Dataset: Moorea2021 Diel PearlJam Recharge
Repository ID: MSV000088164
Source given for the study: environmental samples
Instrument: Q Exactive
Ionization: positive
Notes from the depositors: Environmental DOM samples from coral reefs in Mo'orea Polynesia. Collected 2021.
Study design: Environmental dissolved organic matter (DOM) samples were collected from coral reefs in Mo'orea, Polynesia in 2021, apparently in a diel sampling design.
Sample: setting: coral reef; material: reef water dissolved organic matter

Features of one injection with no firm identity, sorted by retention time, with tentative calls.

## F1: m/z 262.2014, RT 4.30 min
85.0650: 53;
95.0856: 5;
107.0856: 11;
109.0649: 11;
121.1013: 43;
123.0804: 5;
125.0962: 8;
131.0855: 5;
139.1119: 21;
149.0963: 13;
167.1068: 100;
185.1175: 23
Fragments: 167.1068 C10H15O2+, 121.1013 C9H13+, 85.0650 C5H9O+. Likely formula C13H24O4 ([M+NH4]+, ion C13H28NO4+). Confidence 0.79.

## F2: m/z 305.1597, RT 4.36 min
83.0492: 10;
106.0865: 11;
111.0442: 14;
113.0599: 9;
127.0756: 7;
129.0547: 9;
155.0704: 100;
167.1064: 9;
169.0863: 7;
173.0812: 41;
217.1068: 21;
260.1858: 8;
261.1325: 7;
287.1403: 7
Fragments with one fitting formula: 155.0704 C8H11O3+, 113.0599 C6H9O2+, 111.0442 C6H7O2+, 106.0865 C4H12NO2+, 83.0492 C5H7O+. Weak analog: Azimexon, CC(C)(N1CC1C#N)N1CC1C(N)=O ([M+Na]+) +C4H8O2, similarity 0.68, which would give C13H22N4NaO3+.

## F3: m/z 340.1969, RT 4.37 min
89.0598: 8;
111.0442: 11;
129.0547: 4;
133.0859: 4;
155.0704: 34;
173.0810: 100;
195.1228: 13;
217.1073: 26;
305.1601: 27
Losses from the precursor: H2O + NH3 to 305.1601. Fragment formulas: 305.1601 C14H25O7+, 173.0810 C8H13O4+, 155.0704 C8H11O3+. [M+NH4]+ of C14H26O8; a weak lead is O=C(O)CCCCC(=O)OCCOCCOCCOCCO or something close to it. Confidence 0.52.
Possible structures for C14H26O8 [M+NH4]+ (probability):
  O=C(O)CCCCC(=O)OCCOCCOCCOCCO (27%)
  bis[2-(2-hydroxyethoxy)ethyl] hexanedioate, O=C(CCCCC(=O)OCCOCCO)OCCOCCO (6%)
  not listed (67%)

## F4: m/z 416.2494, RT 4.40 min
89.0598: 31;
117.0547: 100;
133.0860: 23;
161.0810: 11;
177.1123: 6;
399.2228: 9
Main product ions: 133.0860 C6H13O3+, 117.0547 C5H9O3+, 89.0598 C4H9O2+. [M+NH4]+ of C17H34O10; a weak lead is COC(=O)COCCOCCOCCOCCOCCOCCOCCO or something close to it. Class: Carboxylic acids and derivatives. Confidence 0.52.
Possible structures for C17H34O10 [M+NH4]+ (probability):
  COC(=O)COCCOCCOCCOCCOCCOCCOCCO (38%)
  not listed (62%)

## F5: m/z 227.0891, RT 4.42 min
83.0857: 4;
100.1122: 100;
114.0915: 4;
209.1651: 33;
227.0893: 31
The ion is C9H16NaO5+. Another ion of the same compound would help confirm this. Some main peaks are unassigned, so the spectrum may be mixed.

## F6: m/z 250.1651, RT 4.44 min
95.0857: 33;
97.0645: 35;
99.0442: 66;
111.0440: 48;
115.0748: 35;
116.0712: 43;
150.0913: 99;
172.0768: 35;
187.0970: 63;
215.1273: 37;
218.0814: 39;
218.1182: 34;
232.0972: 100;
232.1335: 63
Losses from the precursor: H2O + NH3 to 215.1273. Best ion formula, uncertain: C11H24NO5+. Another ion of the same compound would help confirm this. Confidence 0.83.

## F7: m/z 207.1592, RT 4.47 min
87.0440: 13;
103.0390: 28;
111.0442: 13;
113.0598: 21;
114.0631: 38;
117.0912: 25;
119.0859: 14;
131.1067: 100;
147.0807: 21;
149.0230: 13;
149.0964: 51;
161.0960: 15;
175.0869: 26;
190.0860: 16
Fragments: 131.1067 C7H15O2+, 119.0859 C9H11+, 117.0912 C6H13O2+, 113.0598 C6H9O2+, 103.0390 C4H7O3+, 87.0440 C4H7O2+. Likely formula C10H22O4 ([M+H]+, ion C10H23O4+).

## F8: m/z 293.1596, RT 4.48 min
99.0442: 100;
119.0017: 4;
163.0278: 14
Fragments with one fitting formula: 99.0442 C5H7O2+. Tentative formulas, best first: C13H25O7+ 0.40.

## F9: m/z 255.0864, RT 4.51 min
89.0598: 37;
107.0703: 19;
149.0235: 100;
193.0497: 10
Fragment formulas: 193.0497 C10H9O4+, 149.0235 C8H5O3+, 107.0703 C4H11O3+, 89.0598 C4H9O2+. Tentatively 2-[2-(2-hydroxyethoxy)ethoxycarbonyl]benzoic acid, O=C(O)c1ccccc1C(=O)OCCOCCO (C12H14O6, [M+H]+). Class: Benzene and substituted derivatives. Confidence 0.57.
Possible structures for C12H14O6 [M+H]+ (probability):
  2-[2-(2-hydroxyethoxy)ethoxycarbonyl]benzoic acid, O=C(O)c1ccccc1C(=O)OCCOCCO (57%)
  bis(2-hydroxyethyl) benzene-1,2-dicarboxylate, O=C(OCCO)c1ccccc1C(=O)OCCO (5%)
  not listed (38%)

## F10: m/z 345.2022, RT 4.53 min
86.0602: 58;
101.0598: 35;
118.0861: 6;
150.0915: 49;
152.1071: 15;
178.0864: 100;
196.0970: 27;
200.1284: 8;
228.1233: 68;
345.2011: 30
Assigned ions: 228.1233 C11H18NO4+, 178.0864 C10H12NO2+, 150.0915 C9H12NO+, 86.0602 C4H8NO+. Likely formula C16H28N2O6 ([M+H]+, ion C16H29N2O6+). Confidence 0.97.
Possible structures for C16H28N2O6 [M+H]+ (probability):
  O=C(O)CCCNC(=O)CCCCCCC(=O)NCCCC(=O)O (24%)
  COC(=O)CCCNC(=O)CCCCC(=O)NCCCC(=O)OC (in silico) (5%)
  CC(C)C(NC(=O)CCCCC(=O)NC(C(=O)O)C(C)C)C(=O)O (3%)
  not listed (68%)

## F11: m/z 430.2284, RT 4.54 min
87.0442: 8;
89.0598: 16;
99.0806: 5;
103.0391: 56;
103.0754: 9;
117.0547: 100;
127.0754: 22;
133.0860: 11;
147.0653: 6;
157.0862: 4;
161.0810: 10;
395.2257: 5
Fragment formulas: 117.0547 C5H9O3+, 103.0391 C4H7O3+. [M+NH4]+ of C17H32O11; a weak lead is COC(=O)COCCOCCOCCOCCOCCOCCOCC(=O)O or something close to it. Confidence 0.51.
Possible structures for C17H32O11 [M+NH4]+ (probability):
  COC(=O)COCCOCCOCCOCCOCCOCCOCC(=O)O (44%)
  not listed (56%)

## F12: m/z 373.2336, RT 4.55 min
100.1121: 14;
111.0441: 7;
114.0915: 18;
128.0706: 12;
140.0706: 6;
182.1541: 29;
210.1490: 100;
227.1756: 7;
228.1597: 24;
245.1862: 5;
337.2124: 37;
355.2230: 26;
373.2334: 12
Losses from the precursor: H2O to 355.2230, 2 H2O to 337.2124. Fragment formulas: 355.2230 C18H31N2O5+, 337.2124 C18H29N2O4+, 210.1490 C12H20NO2+, 182.1541 C11H20NO+. [M+H]+ of C18H32N2O6; a weak lead is O=C(O)CCCCC(=O)NCCCCCCNC(=O)CCCCC(=O)O or something close to it. Class: Carboxylic acids and derivatives. Confidence 0.51.
Possible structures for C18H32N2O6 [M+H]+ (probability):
  O=C(O)CCCCC(=O)NCCCCCCNC(=O)CCCCC(=O)O (25%)
  not listed (75%)

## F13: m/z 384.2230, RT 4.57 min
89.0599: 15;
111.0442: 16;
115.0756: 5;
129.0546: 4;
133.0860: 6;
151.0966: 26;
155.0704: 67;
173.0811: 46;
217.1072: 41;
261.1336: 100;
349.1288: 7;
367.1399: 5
Assigned ions: 173.0811 C8H13O4+, 155.0704 C8H11O3+, 151.0966 C6H15O4+, 133.0860 C6H13O3+, 111.0442 C6H7O2+, 89.0599 C4H9O2+. Likely formula C16H30O9 ([M+NH4]+, ion C16H34NO9+). Confidence 1.00.

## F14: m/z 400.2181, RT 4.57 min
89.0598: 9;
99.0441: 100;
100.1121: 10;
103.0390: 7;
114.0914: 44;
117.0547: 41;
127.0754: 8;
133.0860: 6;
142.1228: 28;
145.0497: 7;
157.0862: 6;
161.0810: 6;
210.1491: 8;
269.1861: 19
Fragments: 210.1491 C12H20NO2+, 127.0754 C7H11O2+, 117.0547 C5H9O3+, 103.0390 C4H7O3+, 99.0441 C5H7O2+, 89.0598 C4H9O2+. Best ion formula, uncertain: C16H34NO10+. Confidence 0.77.

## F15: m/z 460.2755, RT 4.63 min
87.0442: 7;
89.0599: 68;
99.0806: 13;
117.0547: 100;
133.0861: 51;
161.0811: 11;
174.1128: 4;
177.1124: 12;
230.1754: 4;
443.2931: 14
Assigned ions: 133.0861 C6H13O3+, 117.0547 C5H9O3+, 89.0599 C4H9O2+. Likely COC(=O)COCCOCCOCCOCCOCCOCCOCCOCCO (C19H38O11, [M+NH4]+). Class: Carboxylic acids and derivatives. Confidence 0.72.
Possible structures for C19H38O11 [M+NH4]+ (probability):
  COC(=O)COCCOCCOCCOCCOCCOCCOCCOCCO (72%)
  O=C(O)CCOCCOCCOCCOCCOCCOCCOCCOCCO (5%)
  not listed (23%)

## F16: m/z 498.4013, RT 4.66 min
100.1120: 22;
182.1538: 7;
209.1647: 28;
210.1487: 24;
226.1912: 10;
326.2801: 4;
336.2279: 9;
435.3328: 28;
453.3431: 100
Losses from the precursor: C2H7N to 453.3431. Fragments with one fitting formula: 100.1120 C6H14N+.

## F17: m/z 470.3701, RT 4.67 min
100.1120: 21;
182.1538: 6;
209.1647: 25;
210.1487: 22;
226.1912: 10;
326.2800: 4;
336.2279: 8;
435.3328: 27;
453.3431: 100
Losses from the precursor: NH3 to 453.3431, H2O + NH3 to 435.3328. Peaks explained: 453.3431 C24H45N4O4+, 435.3328 C24H43N4O3+, 209.1647 C12H21N2O+. Tentatively O=C1CCCCC(=O)NCCCCCCNC(=O)CCCCC(=O)NCCCCCCN1 (C24H44N4O4, [M+NH4]+). Class: Lactams. Confidence 0.68.
Possible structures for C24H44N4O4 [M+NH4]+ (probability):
  O=C1CCCCC(=O)NCCCCCCNC(=O)CCCCC(=O)NCCCCCCN1 (68%)
  not listed (32%)

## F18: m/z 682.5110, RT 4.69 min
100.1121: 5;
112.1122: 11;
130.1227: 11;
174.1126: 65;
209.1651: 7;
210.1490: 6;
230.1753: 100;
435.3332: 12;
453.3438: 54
Fragments with one fitting formula: 130.1227 C7H16NO+, 112.1122 C7H14N+.

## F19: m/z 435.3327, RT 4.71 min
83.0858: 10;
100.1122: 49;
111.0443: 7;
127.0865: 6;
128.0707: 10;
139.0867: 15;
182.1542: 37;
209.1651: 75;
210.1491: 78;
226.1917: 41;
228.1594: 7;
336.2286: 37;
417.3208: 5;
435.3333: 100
Assigned ions: 210.1491 C12H20NO2+, 209.1651 C12H21N2O+, 100.1122 C6H14N+. Likely formula C24H42N4O3 ([M+H]+, ion C24H43N4O3+). Confidence 0.74.

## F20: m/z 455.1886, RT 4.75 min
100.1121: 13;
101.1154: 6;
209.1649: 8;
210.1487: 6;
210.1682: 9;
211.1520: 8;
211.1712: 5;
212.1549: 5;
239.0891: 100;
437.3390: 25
Tentatively Lactone G (AA-DEG), O=C1CCCCC(=O)OCCOCCO1 (C10H16O5, [2M+Na]+). Another ion of the same compound would help confirm this. Confidence 0.58.

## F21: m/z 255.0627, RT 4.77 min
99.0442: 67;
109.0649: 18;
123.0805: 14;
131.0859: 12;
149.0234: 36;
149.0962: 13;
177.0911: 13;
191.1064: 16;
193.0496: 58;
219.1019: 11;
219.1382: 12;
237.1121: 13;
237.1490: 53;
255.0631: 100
Fragments with one fitting formula: 131.0859 C10H11+, 109.0649 C7H9O+, 99.0442 C5H7O2+.

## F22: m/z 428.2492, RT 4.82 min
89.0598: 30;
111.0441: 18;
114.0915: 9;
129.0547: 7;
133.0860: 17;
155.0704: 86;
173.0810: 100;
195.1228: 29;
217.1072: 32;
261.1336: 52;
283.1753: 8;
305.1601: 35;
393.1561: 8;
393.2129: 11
Losses from the precursor: H2O + NH3 to 393.2129. Assigned ions: 173.0810 C8H13O4+, 155.0704 C8H11O3+. [M+NH4]+ of C18H34O10; a weak lead is O=C(O)CCCCC(=O)OCCOCCOCCOCCOCCOCCO or something close to it. Confidence 0.52.
Possible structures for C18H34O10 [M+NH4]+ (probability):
  O=C(O)CCCCC(=O)OCCOCCOCCOCCOCCOCCO (38%)
  not listed (62%)

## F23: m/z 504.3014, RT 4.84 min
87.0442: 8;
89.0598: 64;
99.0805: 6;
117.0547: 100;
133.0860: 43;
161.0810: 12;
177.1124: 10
Fragments: 177.1124 C8H17O4+, 161.0810 C7H13O4+, 133.0860 C6H13O3+, 117.0547 C5H9O3+, 89.0598 C4H9O2+, 87.0442 C4H7O2+. Likely COC(=O)COCCOCCOCCOCCOCCOCCOCCOCCOCCO (C21H42O12, [M+NH4]+). Confidence 0.77.
Possible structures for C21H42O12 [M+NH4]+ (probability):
  COC(=O)COCCOCCOCCOCCOCCOCCOCCOCCOCCO (77%)
  not listed (23%)

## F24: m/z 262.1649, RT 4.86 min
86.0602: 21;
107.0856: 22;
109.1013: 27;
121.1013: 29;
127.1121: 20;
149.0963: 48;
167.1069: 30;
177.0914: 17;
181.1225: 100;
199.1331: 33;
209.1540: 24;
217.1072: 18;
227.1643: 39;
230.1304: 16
Losses from the precursor: C2H7N to 217.1072. Peaks explained: 199.1331 C11H19O3+, 181.1225 C11H17O2+, 149.0963 C10H13O+. Best ion formula, uncertain: C12H24NO5+. Confidence 0.85.

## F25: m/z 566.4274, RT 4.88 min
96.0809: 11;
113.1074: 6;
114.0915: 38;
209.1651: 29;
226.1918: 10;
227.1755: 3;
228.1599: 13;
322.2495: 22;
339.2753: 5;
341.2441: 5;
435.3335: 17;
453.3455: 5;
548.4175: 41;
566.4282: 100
Losses from the precursor: H2O to 548.4175. Fragments: 548.4175 C30H54N5O4+, 114.0915 C6H12NO+. Tentatively O=C1CCCCCNC(=O)CCCCCNC(=O)CCCCCNC(=O)CCCCCNC(=O)CCCCCN1 (C30H55N5O5, [M+H]+). Confidence 0.58.
Possible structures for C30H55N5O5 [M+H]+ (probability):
  O=C1CCCCCNC(=O)CCCCCNC(=O)CCCCCNC(=O)CCCCCNC(=O)CCCCCN1 (58%)
  not listed (42%)

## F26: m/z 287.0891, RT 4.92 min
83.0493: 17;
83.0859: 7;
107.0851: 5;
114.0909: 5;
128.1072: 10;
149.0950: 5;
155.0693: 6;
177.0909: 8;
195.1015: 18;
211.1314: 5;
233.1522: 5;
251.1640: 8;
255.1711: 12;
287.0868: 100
Fragments with one fitting formula: 128.1072 C7H14NO+, 107.0851 C8H11+, 83.0859 C6H11+, 83.0493 C5H7O+.

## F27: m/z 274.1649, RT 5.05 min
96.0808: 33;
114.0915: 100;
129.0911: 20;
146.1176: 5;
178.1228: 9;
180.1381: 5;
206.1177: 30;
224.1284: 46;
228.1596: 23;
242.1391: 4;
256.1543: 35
Losses from the precursor: H2O to 256.1543, CH2O2 to 228.1596. Assigned ions: 256.1543 C13H22NO4+, 224.1284 C12H18NO3+, 114.0915 C6H12NO+, 96.0808 C6H10N+. Tentatively 6-[(6-methoxy-6-oxohexyl)amino]-6-oxohexanoic acid, COC(=O)CCCCCNC(=O)CCCCC(=O)O (C13H23NO5, [M+H]+). Class: Fatty Acyls. Confidence 0.67.
Possible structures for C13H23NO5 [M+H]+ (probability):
  6-[(6-methoxy-6-oxohexyl)amino]-6-oxohexanoic acid, COC(=O)CCCCCNC(=O)CCCCC(=O)O (67%)
  not listed (33%)

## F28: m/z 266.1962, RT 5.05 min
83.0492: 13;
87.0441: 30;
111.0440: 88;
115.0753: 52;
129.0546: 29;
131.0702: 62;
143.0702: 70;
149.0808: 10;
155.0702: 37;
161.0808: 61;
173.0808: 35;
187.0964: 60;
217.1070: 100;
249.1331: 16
The ion is C12H28NO5+. Another ion of the same compound would help confirm this. Confidence 0.94.

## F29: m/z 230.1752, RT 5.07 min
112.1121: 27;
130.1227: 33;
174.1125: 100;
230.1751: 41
Losses from the precursor: C4H8 to 174.1125. Peaks explained: 174.1125 C8H16NO3+, 130.1227 C7H16NO+, 112.1121 C7H14N+. Likely Icaridin, CCC(C)OC(=O)N1CCCCC1CCO (C12H23NO3, [M+H]+). Class: Piperidines. Confidence 0.81.
Possible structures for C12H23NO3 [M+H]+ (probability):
  Icaridin, CCC(C)OC(=O)N1CCCCC1CCO (81%)
  not listed (19%)
